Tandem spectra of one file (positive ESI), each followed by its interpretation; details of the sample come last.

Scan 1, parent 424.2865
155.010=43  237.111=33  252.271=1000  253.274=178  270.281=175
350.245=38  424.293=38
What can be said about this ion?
Composition C20H43NO6P+; not identified further. Much of the strong signal is not assigned to this ion. RT = 376 s

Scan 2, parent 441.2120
121.062=191(C6H10NaO+)  123.041=878(C5H8NaO2+)  137.057=198  151.074=137(C9H11O2+)  163.074=189(C10H11O2+)
164.081=124  165.052=172  177.090=229(C11H13O2+)  179.067=259  181.082=310(C8H14NaO3+)
193.084=382  195.100=320  197.078=284  209.078=377  223.093=238
235.130=374  237.110=1000  238.112=145  251.125=654  253.109=124
255.121=403  267.118=238  295.152=280  309.129=147(C14H22NaO6+)  309.169=209(C17H25O5+)
311.148=315  381.186=172(C18H30NaO7+ (loss of C2H4O2))  439.231=197
What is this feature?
Tentative composition C20H34NaO9+. This scan alone may not settle the call. Confidence 0.58. RT = 639 s

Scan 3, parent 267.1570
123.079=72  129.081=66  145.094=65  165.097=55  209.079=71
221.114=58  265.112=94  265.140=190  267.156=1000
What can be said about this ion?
Composition C15H23O4+; not identified further. This scan alone may not settle the call. RT = 197 s

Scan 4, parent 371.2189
82.065=181(C5H8N+)  84.080=799(C5H10N+)  98.060=72(C5H8NO+)  109.028=79(C6H5O2+)  111.043=118(C6H7O2+)
130.086=221(C6H12NO2+)  144.080=69(C10H10N+)  153.128=90(C10H17O+)  163.110=68(C11H15O+)  181.121=59(C11H17O2+)
191.104=76(C12H15O2+)  208.132=201(C12H18NO2+)  210.148=87(C12H20NO2+)  220.135=94  227.125=79(C12H19O4+)
236.126=56(C13H18NO3+)  240.161=71  244.173=61  262.180=136(C16H24NO2+)  272.162=112(C17H22NO2+ (loss of CH9NO4))
274.181=168(C17H24NO2+ (loss of CH7NO4))  289.190=1000(C17H25N2O2+ (loss of CH6O4))  290.196=326  291.206=203(C17H27N2O2+ (loss of CH4O4))  307.200=432(C17H27N2O3+ (loss of CH2O2 + H2O))
309.220=293  353.207=129(C18H29N2O5+ (loss of H2O))  355.221=188
What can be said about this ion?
Tentative composition C18H31N2O6+. This scan alone may not settle the call. Confidence 0.80. RT = 194 s

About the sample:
Species: Ceratotherium simum simum
MS platform: maXis
Preparation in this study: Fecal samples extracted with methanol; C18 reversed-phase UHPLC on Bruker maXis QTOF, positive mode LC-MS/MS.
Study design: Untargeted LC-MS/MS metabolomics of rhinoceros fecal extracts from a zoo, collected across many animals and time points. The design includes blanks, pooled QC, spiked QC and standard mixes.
Extract: methanol
Material: feces
Method: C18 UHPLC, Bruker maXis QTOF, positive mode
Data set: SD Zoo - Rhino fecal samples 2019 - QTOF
Keywords: rhino, transition, fecal metabolome
